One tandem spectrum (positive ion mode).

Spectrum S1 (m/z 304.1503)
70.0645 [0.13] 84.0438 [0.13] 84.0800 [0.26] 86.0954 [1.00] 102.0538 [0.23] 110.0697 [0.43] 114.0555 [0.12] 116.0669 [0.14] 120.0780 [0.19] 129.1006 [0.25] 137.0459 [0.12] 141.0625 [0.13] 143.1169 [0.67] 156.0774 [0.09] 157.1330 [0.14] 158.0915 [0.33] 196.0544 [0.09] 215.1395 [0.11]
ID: Neutral losses: C6H10O4 to 158.0915. Small ions: 114.0555 C5H8NO2+, 102.0538 C4H8NO2+, 86.0954 C5H12N+, 84.0800 C5H10N+, 84.0438 C4H6NO+, 70.0645 C4H8N+. Often a marker: 86.0954 (leucine or isoleucine immonium), 84.0800 (lysine or pipecolate immonium); isomers are possible. Candidate ion formulas, none certain: C12H22N3O6+, score 0.35. RT = 0.5 min

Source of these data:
Source: Homo sapiens
Instrument: maXis
Study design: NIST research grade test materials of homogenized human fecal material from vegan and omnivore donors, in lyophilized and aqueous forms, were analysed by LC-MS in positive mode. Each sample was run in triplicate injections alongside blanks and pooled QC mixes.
Method: positive polarity, maXis Q-TOF
Material: homogenized human fecal material
Study: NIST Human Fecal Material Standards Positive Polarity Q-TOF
